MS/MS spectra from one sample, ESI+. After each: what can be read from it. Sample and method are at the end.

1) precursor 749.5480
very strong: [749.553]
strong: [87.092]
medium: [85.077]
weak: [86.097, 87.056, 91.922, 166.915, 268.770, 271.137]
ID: Small ions: 87.092 C4H11N2+, 87.056 C3H7N2O+, 85.077 C4H9N2+. It comes off at 13.1 min.

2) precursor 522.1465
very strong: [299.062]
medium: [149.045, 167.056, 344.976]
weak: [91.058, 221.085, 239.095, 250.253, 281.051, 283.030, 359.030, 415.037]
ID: Likely siloxane background ion. Estimated probability 0.95. It comes off at 11.7 min.

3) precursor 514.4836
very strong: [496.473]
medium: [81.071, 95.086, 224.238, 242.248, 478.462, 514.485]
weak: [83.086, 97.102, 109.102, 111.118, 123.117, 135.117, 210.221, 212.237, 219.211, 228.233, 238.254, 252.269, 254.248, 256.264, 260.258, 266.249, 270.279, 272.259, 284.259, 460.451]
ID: A weak lead: Cer 31:0;O3, C31H63NO4, [M+H]+. Estimated probability 0.64. It comes off at 11.4 min.
Peak assignments: m/z 514.485 C31H64NO4+ precursor; m/z 496.473 C31H62NO3+ loss of H2O; m/z 478.462 C31H60NO2+ loss of 2 H2O; m/z 284.259 C17H34NO2+; m/z 256.264 C16H34NO+; m/z 254.248 C16H32NO+; m/z 252.269 C17H34N+; m/z 242.248 C15H32NO+; m/z 228.233 C14H30NO+; m/z 224.238 C15H30N+; m/z 212.237 C14H30N+; m/z 123.117 C9H15+; m/z 109.102 C8H13+; m/z 97.102 C7H13+; m/z 95.086 C7H11+; m/z 83.086 C6H11+; m/z 81.071 C6H9+

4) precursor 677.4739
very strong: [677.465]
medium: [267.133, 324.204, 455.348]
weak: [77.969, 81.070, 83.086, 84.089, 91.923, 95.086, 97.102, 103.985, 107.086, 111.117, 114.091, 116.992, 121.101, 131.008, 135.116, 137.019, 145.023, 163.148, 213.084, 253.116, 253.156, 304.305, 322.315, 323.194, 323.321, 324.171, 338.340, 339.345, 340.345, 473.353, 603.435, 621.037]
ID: Small ions: 121.101 C9H13+, 111.117 C8H15+, 107.086 C8H11+, 97.102 C7H13+, 95.086 C7H11+, 83.086 C6H11+, 81.070 C6H9+. It comes off at 11.2 min.

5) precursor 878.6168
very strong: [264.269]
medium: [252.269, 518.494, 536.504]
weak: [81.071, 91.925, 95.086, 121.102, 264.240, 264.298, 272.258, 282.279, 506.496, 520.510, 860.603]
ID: A weak lead: Hex2Cer 34:1;O3, C46H87NO14, [M+H]+. Estimated probability 0.74. It comes off at 11.8 min.
Peak assignments: m/z 536.504 C34H66NO3+; m/z 518.494 C34H64NO2+; m/z 506.496 C33H64NO2+; m/z 282.279 C18H36NO+; m/z 264.269 C18H34N+; m/z 252.269 C17H34N+

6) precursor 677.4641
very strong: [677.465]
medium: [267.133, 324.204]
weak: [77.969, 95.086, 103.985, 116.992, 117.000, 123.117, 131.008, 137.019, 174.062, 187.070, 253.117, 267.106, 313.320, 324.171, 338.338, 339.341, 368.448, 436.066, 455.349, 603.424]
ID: Small ions: 123.117 C9H15+, 95.086 C7H11+. It comes off at 11.2 min.

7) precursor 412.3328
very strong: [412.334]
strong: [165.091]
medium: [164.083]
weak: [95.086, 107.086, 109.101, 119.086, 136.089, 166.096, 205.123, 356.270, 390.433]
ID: Losses from the precursor: C4H8 to 356.270. Small ions: 109.101 C8H13+. It comes off at 11.5 min.

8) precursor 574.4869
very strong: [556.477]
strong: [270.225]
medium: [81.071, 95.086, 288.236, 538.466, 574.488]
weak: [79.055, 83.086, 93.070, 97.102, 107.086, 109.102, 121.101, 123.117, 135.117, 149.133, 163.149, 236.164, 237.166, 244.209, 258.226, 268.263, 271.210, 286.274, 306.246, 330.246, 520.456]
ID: Candidate ion formulas, none certain: C33H68NO4S+, score 0.54. If right, neutral C33H67NO4S, [M+H]+. Under C33H68NO4S+: peaks explained: 556.477 C33H66NO3S+, 538.466 C33H64NO2S+, 330.246 C18H36NO2S+, 306.246 C16H36NO2S+, 288.236 C16H34NOS+, 271.210 C16H31OS+, 270.225 C16H32NS+, 268.263 C17H34NO+, 149.133 C11H17+, 123.117 C9H15+, 121.101 C9H13+, 109.102 C8H13+, 95.086 C7H11+, 93.070 C7H9+, 83.086 C6H11+, 81.071 C6H9+. Losses from the precursor: H2O to 556.477, 2 H2O to 538.466. It comes off at 11.3 min.

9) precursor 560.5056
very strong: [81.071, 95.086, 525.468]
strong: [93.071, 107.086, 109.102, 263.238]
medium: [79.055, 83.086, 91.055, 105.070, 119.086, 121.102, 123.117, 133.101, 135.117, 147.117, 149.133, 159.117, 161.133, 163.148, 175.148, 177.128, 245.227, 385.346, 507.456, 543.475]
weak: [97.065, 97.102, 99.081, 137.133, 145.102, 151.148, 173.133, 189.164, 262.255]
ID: Tentative composition C36H66NO3+. Estimated probability 0.74. It comes off at 11.9 min.
Peak assignments: m/z 525.468 C36H61O2+ loss of H2O + NH3; m/z 507.456 C36H59O+ loss of 2 H2O + NH3; m/z 263.238 C18H31O+; m/z 262.255 C18H32N+; m/z 245.227 C18H29+; m/z 189.164 C14H21+; m/z 177.128 C12H17O+; m/z 175.148 C13H19+; m/z 173.133 C13H17+; m/z 163.148 C12H19+; m/z 161.133 C12H17+; m/z 159.117 C12H15+; m/z 151.148 C11H19+; m/z 149.133 C11H17+; m/z 147.117 C11H15+; m/z 145.102 C11H13+; m/z 137.133 C10H17+; m/z 135.117 C10H15+; m/z 133.101 C10H13+; m/z 123.117 C9H15+; m/z 121.102 C9H13+; m/z 119.086 C9H11+; m/z 109.102 C8H13+; m/z 107.086 C8H11+; m/z 105.070 C8H9+; m/z 99.081 C6H11O+; m/z 97.102 C7H13+; m/z 97.065 C6H9O+; m/z 95.086 C7H11+; m/z 93.071 C7H9+; m/z 91.055 C7H7+; m/z 83.086 C6H11+; m/z 81.071 C6H9+; m/z 79.055 C6H7+

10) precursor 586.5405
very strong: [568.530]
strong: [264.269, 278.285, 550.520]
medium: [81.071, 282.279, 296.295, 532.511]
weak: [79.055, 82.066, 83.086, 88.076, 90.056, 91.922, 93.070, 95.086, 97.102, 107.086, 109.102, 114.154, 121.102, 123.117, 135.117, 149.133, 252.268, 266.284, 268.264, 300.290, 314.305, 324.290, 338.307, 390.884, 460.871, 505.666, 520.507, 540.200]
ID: Likely the lipid Cer 35:0;O4 (C35H71NO5, [M+H]+). Estimated probability 0.88. It comes off at 11.9 min.
Peak assignments: m/z 568.530 C35H70NO4+ loss of H2O; m/z 550.520 C35H68NO3+ loss of 2 H2O; m/z 532.511 C35H66NO2+ loss of 3 H2O; m/z 314.305 C19H40NO2+; m/z 300.290 C18H38NO2+; m/z 296.295 C19H38NO+; m/z 282.279 C18H36NO+; m/z 278.285 C19H36N+; m/z 266.284 C18H36N+; m/z 264.269 C18H34N+; m/z 135.117 C10H15+; m/z 121.102 C9H13+; m/z 109.102 C8H13+; m/z 107.086 C8H11+; m/z 95.086 C7H11+; m/z 93.070 C7H9+; m/z 90.056 C3H8NO2+; m/z 88.076 C4H10NO+; m/z 83.086 C6H11+; m/z 82.066 C5H8N+; m/z 81.071 C6H9+; m/z 79.055 C6H7+

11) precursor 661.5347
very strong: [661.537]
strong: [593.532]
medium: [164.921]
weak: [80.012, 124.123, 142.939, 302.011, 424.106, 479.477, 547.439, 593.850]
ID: Likely inorganic or metal-containing ion. Estimated probability 0.65. It comes off at 12.8 min.

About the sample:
Sample origin: Mus musculus
Mass spectrometer: Q Exactive
Time: day 75
Material: feces
Method: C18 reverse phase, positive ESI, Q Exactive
Extract: methanol-water (4:1)
Treatment: iron-deficient diet
Health: healthy
Study: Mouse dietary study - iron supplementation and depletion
Tags: Dietary study, iron, metals
